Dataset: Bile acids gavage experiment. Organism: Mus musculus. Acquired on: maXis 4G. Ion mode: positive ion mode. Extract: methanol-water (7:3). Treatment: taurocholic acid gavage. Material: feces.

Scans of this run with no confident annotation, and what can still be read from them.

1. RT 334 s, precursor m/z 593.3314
> mz[180.1024]=100 <C10H14NO2+>
> mz[303.1688]=29
> mz[181.1052]=11
> mz[304.1702]=9
> mz[343.1661]=6 <C19H23N2O4+>
> mz[468.2442]=5
> mz[344.1753]=5 <C22H22N3O+>
> mz[124.0792]=5
> mz[462.2757]=4
> mz[335.2370]=3
Annotation: [M+H]+ of C33H44N4O6; best candidate, uncertain: Urobilinogen, CCC1=C(C)C(Cc2[nH]c(Cc3[nH]c(CC4NC(=O)C(C)=C4CC)c(C)c3CCC(=O)O)c(CCC(=O)O)c2C)NC1=O. Likely class: Tetrapyrroles and derivatives. Estimated probability 0.62.
Ranked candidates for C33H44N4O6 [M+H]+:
  Urobilinogen, CCC1=C(C)C(Cc2[nH]c(Cc3[nH]c(CC4NC(=O)C(C)=C4CC)c(C)c3CCC(=O)O)c(CCC(=O)O)c2C)NC1=O 0.62
  CCC1=C(C)C(Cc2[nH]c(Cc3[nH]c(CC4NC(=O)C(CC)=C4C)c(C)c3CCC(=O)O)c(CCC(=O)O)c2C)NC1=O 0.06
  something else 0.32

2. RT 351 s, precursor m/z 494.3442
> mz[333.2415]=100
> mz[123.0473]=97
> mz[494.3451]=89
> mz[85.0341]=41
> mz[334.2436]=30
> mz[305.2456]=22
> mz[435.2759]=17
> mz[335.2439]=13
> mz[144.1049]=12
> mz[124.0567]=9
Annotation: Ion formula probably C28H48NO6+.

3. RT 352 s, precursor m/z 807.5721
> mz[413.2658]=100 <C24H38NaO4+>
> mz[414.2684]=44
> mz[415.2730]=22
> mz[413.2096]=6
> mz[416.2817]=5
> mz[431.2760]=4
> mz[123.0443]=2
> mz[199.1329]=2
> mz[355.2614]=2
> mz[215.1393]=2
Annotation: Ion formula probably C48H80NaO8+. This scan alone may not settle the call. Estimated probability 0.81.

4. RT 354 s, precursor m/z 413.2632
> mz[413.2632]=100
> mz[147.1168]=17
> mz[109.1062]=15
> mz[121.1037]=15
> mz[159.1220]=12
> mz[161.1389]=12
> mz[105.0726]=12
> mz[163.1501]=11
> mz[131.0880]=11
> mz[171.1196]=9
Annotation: Ion formula probably C24H38NaO4+.

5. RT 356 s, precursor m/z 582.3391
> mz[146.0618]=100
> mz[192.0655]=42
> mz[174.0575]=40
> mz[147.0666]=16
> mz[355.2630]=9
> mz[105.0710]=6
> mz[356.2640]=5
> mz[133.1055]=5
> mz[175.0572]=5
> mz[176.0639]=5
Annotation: Ion formula C34H48NO7+; adduct and structure open. This scan alone may not settle the call. Much of the strong signal is not assigned to this ion.

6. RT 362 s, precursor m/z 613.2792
> mz[208.0617]=100 <C10H10NO4+>
> mz[462.2643]=92
> mz[355.2628]=51 <C24H35O2+>
> mz[162.0569]=43
> mz[337.2518]=32
> mz[190.0544]=22 <C7H12NO3S+>
> mz[463.2716]=17 <C23H43O7S+ (C3H6N2O3S lost)>
> mz[478.2608]=17
> mz[480.2766]=14
> mz[338.2509]=14
Annotation: [M+NH4]+ of C26H45NO10S2; a weak lead is 3-Sulfocholyltaurine, CC(CCC(=O)NCCS(=O)(=O)O)C1CCC2C3C(O)CC4CC(OS(=O)(=O)O)CCC4(C)C3CC(O)C12C or something close to it. Likely class: Steroids and steroid derivatives. This scan alone may not settle the call. Estimated probability 0.50.
Ranked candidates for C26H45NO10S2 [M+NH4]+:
  3-Sulfocholyltaurine, CC(CCC(=O)NCCS(=O)(=O)O)C1CCC2C3C(O)CC4CC(OS(=O)(=O)O)CCC4(C)C3CC(O)C12C 0.20
  CC(CCC(=O)NCCS(=O)(=O)O)C1CCC2C3C(OS(=O)(=O)O)CC4CC(O)CCC4(C)C3CC(O)C12C 0.10
  something else 0.70

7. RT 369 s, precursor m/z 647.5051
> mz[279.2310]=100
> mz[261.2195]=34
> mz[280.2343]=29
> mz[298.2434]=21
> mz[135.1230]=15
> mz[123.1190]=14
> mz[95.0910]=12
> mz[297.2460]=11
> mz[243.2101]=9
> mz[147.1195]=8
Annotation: Ion formula probably C36H71O9+. This scan alone may not settle the call.

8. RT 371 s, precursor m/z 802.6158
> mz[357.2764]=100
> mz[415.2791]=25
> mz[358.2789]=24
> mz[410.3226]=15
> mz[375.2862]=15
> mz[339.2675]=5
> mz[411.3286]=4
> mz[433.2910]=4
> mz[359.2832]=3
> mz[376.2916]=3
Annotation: Ion formula C48H84NO8+; adduct and structure open. This ion alone may not settle the call.

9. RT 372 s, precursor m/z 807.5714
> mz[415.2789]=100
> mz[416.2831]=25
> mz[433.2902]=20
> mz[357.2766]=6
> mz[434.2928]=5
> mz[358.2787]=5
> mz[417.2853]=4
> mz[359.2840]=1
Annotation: Ion formula C48H80NaO8+; adduct and structure open. This scan alone may not settle the call.

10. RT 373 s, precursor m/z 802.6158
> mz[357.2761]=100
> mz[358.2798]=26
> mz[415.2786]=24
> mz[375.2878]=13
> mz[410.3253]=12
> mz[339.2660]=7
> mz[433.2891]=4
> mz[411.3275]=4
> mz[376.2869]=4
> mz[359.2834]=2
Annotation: Ion formula C48H84NO8+; adduct and structure open. This ion alone may not settle the call.

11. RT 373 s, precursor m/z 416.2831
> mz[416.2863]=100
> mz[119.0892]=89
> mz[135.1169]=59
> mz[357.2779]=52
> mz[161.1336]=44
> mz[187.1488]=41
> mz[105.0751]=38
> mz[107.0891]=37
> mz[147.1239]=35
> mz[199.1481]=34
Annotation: Ion formula probably C24H40NaO4+. What was isolated is the M+1 isotope of that ion.

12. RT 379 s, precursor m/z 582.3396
> mz[146.0621]=100
> mz[174.0565]=45 <C10H8NO2+>
> mz[192.0664]=45 <C10H10NO3+>
> mz[355.2611]=30 <C24H35O2+>
> mz[147.0659]=10
> mz[356.2650]=8
> mz[193.0696]=6
> mz[175.0607]=5
> mz[213.1612]=3
> mz[195.1348]=2
Annotation: Likely formula C34H47NO7 ([M+H]+, ion C34H48NO7+). Likely class: Steroids and steroid derivatives. This scan alone may not settle the call. Estimated probability 0.91.
Ranked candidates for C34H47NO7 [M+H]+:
  CC(CCC(=O)O)C1CCC2C3C(O)CC4CC(OC(=O)CC5C(=O)Nc6ccccc65)CCC4(C)C3CC(O)C12C (in silico) 0.15
  something else 0.85

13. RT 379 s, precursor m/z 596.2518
> mz[462.2658]=100
> mz[192.0674]=74
> mz[337.2519]=64 <C24H33O+>
> mz[146.0630]=52 <C6H12NOS+>
> mz[208.0639]=39 <C7H14NO4S+>
> mz[174.0567]=39
> mz[355.2648]=39
> mz[227.1420]=36 <C16H19O+>
> mz[463.2679]=33
> mz[319.2421]=28 <C24H31+>
Annotation: [M+H]+ of C26H45NO10S2; a weak lead is 3-Sulfocholyltaurine, CC(CCC(=O)NCCS(=O)(=O)O)C1CCC2C3C(O)CC4CC(OS(=O)(=O)O)CCC4(C)C3CC(O)C12C or something close to it. Likely class: Steroids and steroid derivatives. Estimated probability 0.51.
Ranked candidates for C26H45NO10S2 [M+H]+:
  3-Sulfocholyltaurine, CC(CCC(=O)NCCS(=O)(=O)O)C1CCC2C3C(O)CC4CC(OS(=O)(=O)O)CCC4(C)C3CC(O)C12C 0.35
  CC(CCC(=O)NCCS(=O)(=O)O)C1CCC2C3C(OS(=O)(=O)O)CC4CC(O)CCC4(C)C3CC(O)C12C 0.09
  something else 0.56

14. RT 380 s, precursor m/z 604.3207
> mz[214.0479]=100 <C10H9NNaO3+>
> mz[604.3254]=49 <C34H47NNaO7+ precursor>
> mz[413.2722]=23
> mz[215.0509]=11
> mz[192.0672]=8 <C10H10NO3+>
> mz[414.2682]=8
> mz[357.2717]=5
> mz[174.0568]=4
> mz[175.0555]=4
> mz[216.0495]=4
Annotation: Likely formula C34H47NO7 ([M+Na]+, ion C34H47NNaO7+). This scan alone may not settle the call. Estimated probability 0.77.
Ranked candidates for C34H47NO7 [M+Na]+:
  CC(CCC(=O)O)C1CCC2C3C(O)CC4CC(OC(=O)CC5C(=O)Nc6ccccc65)CCC4(C)C3CC(O)C12C (in silico) 0.12
  something else 0.88

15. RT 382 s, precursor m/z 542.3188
> mz[483.2467]=100 <C23H41NaO7P+ (C3H9N lost)>
> mz[104.1108]=42
> mz[184.0741]=27
> mz[146.9842]=26 <C4H4O4P+>
> mz[484.2502]=21
> mz[337.2687]=18
> mz[542.3252]=11 <C26H50NNaO7P+ precursor>
> mz[125.0044]=5
> mz[439.2285]=5
> mz[485.2519]=5
Annotation: Likely formula C26H50NO7P ([M+Na]+, ion C26H50NNaO7P+). Likely class: Glycerophospholipids. Estimated probability 0.96.

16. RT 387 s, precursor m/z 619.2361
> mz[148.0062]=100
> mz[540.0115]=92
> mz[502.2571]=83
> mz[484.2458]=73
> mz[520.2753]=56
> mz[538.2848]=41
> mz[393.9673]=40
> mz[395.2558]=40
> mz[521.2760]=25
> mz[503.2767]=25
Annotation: Ion formula probably C26H45NNaO10S2+. What was isolated is the M+1 isotope of that ion. Estimated probability 0.64.

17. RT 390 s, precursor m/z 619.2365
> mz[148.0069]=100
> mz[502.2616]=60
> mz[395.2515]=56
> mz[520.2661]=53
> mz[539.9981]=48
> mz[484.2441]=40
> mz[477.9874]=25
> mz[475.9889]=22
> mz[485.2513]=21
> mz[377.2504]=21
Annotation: Ion formula probably C26H45NNaO10S2+. What was isolated is the M+1 isotope of that ion. Estimated probability 0.70.

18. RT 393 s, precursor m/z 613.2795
> mz[462.2675]=100 <C22H40NO9+ (C4H9NOS2 lost)>
> mz[463.2710]=35
> mz[337.2516]=33
> mz[480.2682]=21
> mz[126.0270]=13
> mz[319.2376]=11 <C19H31N2O2+>
> mz[208.0663]=10 <C10H12N2OS+•>
> mz[464.2643]=9 <C25H38NO7+ (CH11NO3S2 lost)>
> mz[481.2823]=9 <C23H45O8S+ (C3H4N2O2S lost)>
> mz[498.2877]=8
Annotation: [M+NH4]+ of C26H45NO10S2; a weak lead is 3-Sulfocholyltaurine, CC(CCC(=O)NCCS(=O)(=O)O)C1CCC2C3C(O)CC4CC(OS(=O)(=O)O)CCC4(C)C3CC(O)C12C or something close to it. Estimated probability 0.52.
Ranked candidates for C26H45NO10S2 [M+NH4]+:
  3-Sulfocholyltaurine, CC(CCC(=O)NCCS(=O)(=O)O)C1CCC2C3C(O)CC4CC(OS(=O)(=O)O)CCC4(C)C3CC(O)C12C 0.16
  CC(CCC(=O)NCCS(=O)(=O)O)C1CCC2C3C(OS(=O)(=O)O)CC4CC(O)CCC4(C)C3CC(O)C12C 0.14
  CC(CCC(=O)NCCS(=O)(=O)O)C1CCC2C3C(O)CC4CC(O)CCC4(C)C3CC(OS(=O)(=O)O)C12C (in silico) 0.03
  something else 0.67

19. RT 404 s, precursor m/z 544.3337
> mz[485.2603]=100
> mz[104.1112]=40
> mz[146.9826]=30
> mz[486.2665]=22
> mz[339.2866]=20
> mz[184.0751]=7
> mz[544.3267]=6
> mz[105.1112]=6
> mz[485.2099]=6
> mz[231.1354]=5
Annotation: Ion formula C26H52NNaO7P+; adduct and structure open.

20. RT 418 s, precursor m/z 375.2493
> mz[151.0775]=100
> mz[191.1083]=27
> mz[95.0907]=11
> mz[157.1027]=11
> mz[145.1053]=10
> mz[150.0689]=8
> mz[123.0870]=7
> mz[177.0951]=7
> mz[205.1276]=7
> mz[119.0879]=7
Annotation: Ion formula probably C23H35O4+. This scan alone may not settle the call. Much of the strong signal is not assigned to this ion.

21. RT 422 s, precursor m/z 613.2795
> mz[462.2638]=100
> mz[480.2778]=21 <C22H42NO10+ (C4H7NS2 lost)>
> mz[337.2450]=21
> mz[317.2081]=19
> mz[463.2657]=19
> mz[227.1400]=15 <C11H19N2O3+>
> mz[338.2475]=15 <C23H32NO+>
> mz[498.2718]=12
> mz[209.1298]=11 <C11H17N2O2+>
> mz[463.2316]=10
Annotation: Ion formula probably C26H49N2O10S2+. Estimated probability 0.57.
Ranked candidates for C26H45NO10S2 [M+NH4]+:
  3-Sulfocholyltaurine, CC(CCC(=O)NCCS(=O)(=O)O)C1CCC2C3C(O)CC4CC(OS(=O)(=O)O)CCC4(C)C3CC(O)C12C 0.22
  something else 0.78

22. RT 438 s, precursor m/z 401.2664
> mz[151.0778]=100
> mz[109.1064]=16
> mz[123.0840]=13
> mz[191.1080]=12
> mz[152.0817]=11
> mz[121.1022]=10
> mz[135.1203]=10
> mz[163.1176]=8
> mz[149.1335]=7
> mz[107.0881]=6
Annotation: Likely formula C25H36O4 ([M+H]+, ion C25H37O4+). Much of the strong signal is not assigned to this ion.

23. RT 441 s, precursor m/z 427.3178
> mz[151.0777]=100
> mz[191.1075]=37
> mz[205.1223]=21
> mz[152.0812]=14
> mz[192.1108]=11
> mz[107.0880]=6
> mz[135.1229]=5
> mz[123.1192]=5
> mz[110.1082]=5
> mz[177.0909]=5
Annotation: Ion formula C28H43O3+; adduct and structure open. This scan alone may not settle the call. Much of the strong signal is not assigned to this ion.

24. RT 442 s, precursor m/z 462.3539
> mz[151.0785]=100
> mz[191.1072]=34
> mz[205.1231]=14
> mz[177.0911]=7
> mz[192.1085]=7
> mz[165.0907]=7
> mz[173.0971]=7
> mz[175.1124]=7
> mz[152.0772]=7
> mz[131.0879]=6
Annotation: Ion formula probably C28H48NO4+. This scan alone may not settle the call. Much of the strong signal is not assigned to this ion.

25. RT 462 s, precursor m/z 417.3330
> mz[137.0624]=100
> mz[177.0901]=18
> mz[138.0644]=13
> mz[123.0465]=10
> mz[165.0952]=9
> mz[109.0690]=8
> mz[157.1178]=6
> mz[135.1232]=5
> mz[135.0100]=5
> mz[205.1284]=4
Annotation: Ion formula probably C27H45O3+. This scan alone may not settle the call. Much of the strong signal is not assigned to this ion.

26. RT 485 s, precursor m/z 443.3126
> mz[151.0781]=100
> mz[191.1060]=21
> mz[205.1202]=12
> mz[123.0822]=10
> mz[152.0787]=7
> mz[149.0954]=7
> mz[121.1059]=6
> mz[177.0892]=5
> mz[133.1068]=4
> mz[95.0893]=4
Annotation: Ion formula probably C28H43O4+. This scan alone may not settle the call. Much of the strong signal is not assigned to this ion.

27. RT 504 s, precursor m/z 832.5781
> mz[184.0746]=100
> mz[832.5812]=61 <C46H84NNaO8P+ precursor>
> mz[649.5165]=54
> mz[773.5085]=41 <C43H75NaO8P+ (C3H9N lost)>
> mz[146.9832]=35
> mz[650.5127]=21
> mz[774.5047]=12 <C42H74NNaO8P+ (C4H10 lost)>
> mz[775.5233]=8 <C43H77NaO8P+ (C3H7N lost)>
> mz[86.1026]=8
> mz[651.5284]=8
Annotation: Ion formula probably C46H84NNaO8P+. Likely class: Glycerophospholipids. Estimated probability 0.61.

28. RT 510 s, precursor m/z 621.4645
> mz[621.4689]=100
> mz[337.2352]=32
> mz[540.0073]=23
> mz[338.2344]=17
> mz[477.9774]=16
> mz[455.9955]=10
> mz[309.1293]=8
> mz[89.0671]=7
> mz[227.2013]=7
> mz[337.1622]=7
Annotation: Ion formula probably C35H66NaO7+. This scan alone may not settle the call.

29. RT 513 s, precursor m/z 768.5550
> mz[184.0753]=100 <C12H10NO+>
> mz[629.5562]=23 <C41H73O4+ (C2H6NO4P lost)>
> mz[103.0814]=19
> mz[627.5383]=14 <C41H71O4+ (C2H8NO4P lost)>
> mz[133.0910]=13
> mz[89.0654]=12
> mz[341.2993]=12
> mz[147.1083]=11
> mz[625.5211]=10
> mz[164.0114]=9 <C4H7NO4P+>
Annotation: Ion formula probably C43H79NO8P+. Likely class: Glycerophospholipids. This scan alone may not settle the call. Estimated probability 0.88.

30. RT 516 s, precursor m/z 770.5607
> mz[184.0734]=100 <C5H15NO4P+>
> mz[191.1266]=27 <C9H19O4+>
> mz[177.1145]=19
> mz[629.5480]=18 <C41H73O4+ (C2H8NO4P lost)>
> mz[627.5284]=14
> mz[630.5655]=12
> mz[205.1453]=10 <C10H21O4+>
> mz[164.0138]=10
> mz[267.1263]=8
> mz[342.3086]=8
Annotation: Ion formula probably C43H81NO8P+. Likely class: Glycerophospholipids. Estimated probability 0.74.

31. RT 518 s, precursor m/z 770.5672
> mz[184.0742]=100 <C5H15NO4P+>
> mz[133.0880]=31
> mz[627.5378]=28 <C41H71O4+ (C2H10NO4P lost)>
> mz[629.5483]=25 <C41H73O4+ (C2H8NO4P lost)>
> mz[147.1050]=24 <C10H13N+•>
> mz[101.0655]=17
> mz[145.1241]=16
> mz[146.9830]=14
> mz[630.5439]=14
> mz[341.3030]=13 <C21H41O3+>
Annotation: Ion formula probably C43H81NO8P+. Likely class: Glycerophospholipids. Estimated probability 0.86.

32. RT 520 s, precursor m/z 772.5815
> mz[184.0739]=100 <C5H15NO4P+>
> mz[630.5517]=25
> mz[147.1033]=21 <C10H13N+•>
> mz[629.5519]=21 <C41H73O4+ (C2H10NO4P lost)>
> mz[117.0937]=18
> mz[185.0822]=12 <C9H13O4+>
> mz[249.1739]=9
> mz[332.3034]=8
> mz[159.1340]=8
> mz[627.5341]=8 <C41H71O4+ (C2H12NO4P lost)>
Annotation: Ion formula probably C43H83NO8P+. Likely class: Glycerophospholipids. Estimated probability 0.76.

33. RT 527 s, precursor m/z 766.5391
> mz[184.0754]=100 <C12H10NO+>
> mz[164.0086]=19
> mz[185.0745]=13
> mz[627.5343]=10 <C41H71O4+ (C2H6NO4P lost)>
> mz[133.0903]=10
> mz[191.1278]=10 <C9H19O4+>
> mz[89.0658]=9
> mz[147.1001]=8
> mz[145.1277]=7
> mz[205.1378]=7
Annotation: Ion formula probably C43H77NO8P+. This scan alone may not settle the call. Estimated probability 0.67.

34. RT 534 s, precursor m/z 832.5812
> mz[184.0752]=100 <C12H10NO+>
> mz[773.5093]=25 <C43H75NaO8P+ (C3H9N lost)>
> mz[649.5164]=24
> mz[146.9847]=24 <C4H4O4P+>
> mz[832.5764]=22 <C46H84NNaO8P+ precursor>
> mz[133.0867]=11
> mz[774.5109]=9
> mz[147.1014]=9 <C7H15O3+>
> mz[86.1053]=8
> mz[650.5196]=8
Annotation: Ion formula probably C46H84NNaO8P+. Likely class: Glycerophospholipids. Estimated probability 0.61.
